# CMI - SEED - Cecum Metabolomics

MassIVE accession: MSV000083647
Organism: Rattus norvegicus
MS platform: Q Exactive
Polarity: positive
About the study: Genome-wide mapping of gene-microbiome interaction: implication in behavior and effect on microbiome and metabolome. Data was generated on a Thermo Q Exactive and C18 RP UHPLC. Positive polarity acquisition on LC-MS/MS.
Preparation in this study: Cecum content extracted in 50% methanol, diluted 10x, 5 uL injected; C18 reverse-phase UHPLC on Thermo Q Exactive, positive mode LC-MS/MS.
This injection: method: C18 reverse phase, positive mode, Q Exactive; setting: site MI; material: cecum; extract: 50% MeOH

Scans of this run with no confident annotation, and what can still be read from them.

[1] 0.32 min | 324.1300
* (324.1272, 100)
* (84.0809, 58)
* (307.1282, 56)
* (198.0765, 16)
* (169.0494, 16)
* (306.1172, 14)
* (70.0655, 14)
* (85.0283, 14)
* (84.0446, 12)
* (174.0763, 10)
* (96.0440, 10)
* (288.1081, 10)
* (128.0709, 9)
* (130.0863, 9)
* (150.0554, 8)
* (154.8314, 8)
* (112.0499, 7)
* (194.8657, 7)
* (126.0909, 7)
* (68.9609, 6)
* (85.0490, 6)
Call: Tentative composition C12H22NO9+. A better scan would help confirm this. Estimated probability 0.78.
Peak assignments: 70.0655 C4H8N+; 84.0446 C4H6NO+; 84.0809 C5H10N+; 85.0283 C4H5O2+; 96.0440 C5H6NO+; 126.0909 C7H12NO+ (C5H10O8 lost); 128.0709 C6H10NO2+ (C6H12O7 lost); 130.0863 C6H12NO2+ (C6H10O7 lost); 150.0554 C8H8NO2+ (C4H14O7 lost); 169.0494 C8H9O4+ (C4H13NO5 lost); 174.0763 C7H12NO4+ (C5H10O5 lost); 198.0765 C9H12NO4+ (C3H10O5 lost); 288.1081 C12H18NO7+ (2 H2O lost); 306.1172 C12H20NO8+ (H2O lost); 324.1272 C12H22NO9+ (precursor)

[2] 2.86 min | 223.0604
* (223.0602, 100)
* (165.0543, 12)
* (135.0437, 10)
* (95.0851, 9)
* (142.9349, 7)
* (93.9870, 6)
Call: Tentative composition C11H11O5+. Estimated probability 0.71.
Peak assignments: 135.0437 C8H7O2+ (C3H4O3 lost); 165.0543 C9H9O3+ (C2H2O2 lost); 223.0602 C11H11O5+ (precursor)

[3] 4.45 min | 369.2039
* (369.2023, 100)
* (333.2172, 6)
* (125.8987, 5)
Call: Tentative composition C21H30NaO4+. Another ion of the same compound would help confirm this.

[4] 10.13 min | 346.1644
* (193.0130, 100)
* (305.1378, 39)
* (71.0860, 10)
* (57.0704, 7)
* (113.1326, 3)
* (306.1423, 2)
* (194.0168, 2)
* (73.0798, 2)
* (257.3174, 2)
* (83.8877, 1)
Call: Ranked ion formulas (unconfirmed): C19H24NO5+, score 0.89. Under C19H24NO5+: peaks explained: 305.1378 C17H21O5+, 193.0130 C9H5O5+, 71.0860 C5H11+, 57.0704 C4H9+.

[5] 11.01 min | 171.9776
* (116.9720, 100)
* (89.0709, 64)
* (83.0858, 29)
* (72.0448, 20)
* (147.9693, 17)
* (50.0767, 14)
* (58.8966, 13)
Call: No annotation.
